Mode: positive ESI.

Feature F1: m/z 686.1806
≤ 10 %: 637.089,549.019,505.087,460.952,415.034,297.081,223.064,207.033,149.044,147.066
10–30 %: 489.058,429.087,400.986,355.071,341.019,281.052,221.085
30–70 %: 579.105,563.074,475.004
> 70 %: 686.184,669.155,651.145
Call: Losses from the precursor: NH3 to 669.155, H2O + NH3 to 651.145. No confident formula. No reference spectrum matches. Retention time: 6.0 min.

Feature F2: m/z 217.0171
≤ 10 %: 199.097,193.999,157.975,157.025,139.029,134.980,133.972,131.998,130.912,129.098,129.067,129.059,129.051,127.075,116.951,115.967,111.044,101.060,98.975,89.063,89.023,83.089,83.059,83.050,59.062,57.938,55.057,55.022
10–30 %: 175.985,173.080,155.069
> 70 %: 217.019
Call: By mass alone: 89.023 C3H5O3+. No confident formula. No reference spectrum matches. Retention time: 6.6 min.

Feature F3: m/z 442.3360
≤ 10 %: 407.250,327.284,251.186,233.177,59.062,59.052
10–30 %: 425.402,175.133 [C9H19O3+],117.091 [C6H13O2+]
> 70 %: 442.334 [precursor],425.312 [C21H45O8+]
Call: [M+NH4]+ of C21H44O8; probably PPG (7), CC(O)COC(C)COC(C)COC(C)COC(C)COC(C)COC(C)CO or a near isomer. Likely class: Organooxygen compounds. Confidence 0.76. Retention time: 6.7 min.
Chance of each structure for C21H44O8 [M+NH4]+: PPG (7), CC(O)COC(C)COC(C)COC(C)COC(C)COC(C)COC(C)CO (0.20); CC(O)COCC(C)OCC(C)OCC(C)OCC(C)OCC(C)OCC(C)O (0.07); OCCCOCCCOCCCOCCCOCCCOCCCOCCCO (0.06); not listed (0.67)

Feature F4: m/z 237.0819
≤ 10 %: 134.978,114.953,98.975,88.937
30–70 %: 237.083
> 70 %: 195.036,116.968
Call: Probably not a sample metabolite as such: calcium adduct ion, CaC8H21O3S+. Confidence 0.93. Retention time: 6.7 min.

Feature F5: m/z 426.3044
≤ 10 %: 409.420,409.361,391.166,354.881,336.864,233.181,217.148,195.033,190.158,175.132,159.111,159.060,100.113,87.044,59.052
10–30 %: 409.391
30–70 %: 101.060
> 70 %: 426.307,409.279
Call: Losses from the precursor: NH3 to 409.279. By mass alone: 87.044 C4H7O2+. Candidate ion formulas, none certain: C24H44NO3S+ 0.20. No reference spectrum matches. Retention time: 6.8 min.

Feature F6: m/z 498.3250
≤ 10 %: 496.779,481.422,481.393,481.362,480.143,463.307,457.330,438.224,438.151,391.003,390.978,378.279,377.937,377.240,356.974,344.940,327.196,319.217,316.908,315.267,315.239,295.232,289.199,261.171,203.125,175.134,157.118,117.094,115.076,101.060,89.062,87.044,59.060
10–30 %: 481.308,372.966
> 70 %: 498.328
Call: By mass alone: 115.076 C6H11O2+, 87.044 C4H7O2+, 59.060 C2H7N2+. No confident formula. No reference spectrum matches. Retention time: 6.8 min.

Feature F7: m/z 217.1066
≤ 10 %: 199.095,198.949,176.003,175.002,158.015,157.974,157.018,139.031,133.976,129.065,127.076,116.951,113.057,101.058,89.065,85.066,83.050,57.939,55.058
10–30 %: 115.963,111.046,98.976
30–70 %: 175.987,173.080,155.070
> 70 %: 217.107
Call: [M+H]+ of C10H16O5; probably Lactone G (AA-DEG), O=C1CCCCC(=O)OCCOCCO1 or a near isomer. Retention time: 6.9 min.

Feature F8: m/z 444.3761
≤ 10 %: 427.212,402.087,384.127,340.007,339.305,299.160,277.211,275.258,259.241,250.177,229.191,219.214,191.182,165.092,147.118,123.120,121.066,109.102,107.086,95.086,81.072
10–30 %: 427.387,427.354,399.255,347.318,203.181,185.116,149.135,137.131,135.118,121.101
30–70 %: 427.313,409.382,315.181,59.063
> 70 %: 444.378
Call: By mass alone: 147.118 C11H15+, 135.118 C10H15+, 109.102 C8H13+, 107.086 C8H11+, 95.086 C7H11+. No confident formula. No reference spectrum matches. Retention time: 6.9 min.

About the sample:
Organism: Homo sapiens
Run type: standard
Method: positive mode
Material: lipid standards
Project: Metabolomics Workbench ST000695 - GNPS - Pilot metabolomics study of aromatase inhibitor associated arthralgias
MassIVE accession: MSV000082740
